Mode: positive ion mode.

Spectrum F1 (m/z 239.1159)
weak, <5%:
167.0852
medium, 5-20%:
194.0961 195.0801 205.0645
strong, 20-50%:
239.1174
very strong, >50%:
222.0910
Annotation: No confident formula. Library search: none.

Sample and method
Instrument: LTQ Orbitrap
Material: polyphenol standard compound
Extract: 75% methanol with 0.1% formic acid
Run type: standard
Title: MSn study of polyphenol standards
Tags: Reference compounds, Standards, Polyphenols, Flavonoids, MSn fragmentation, Spectral trees
Repository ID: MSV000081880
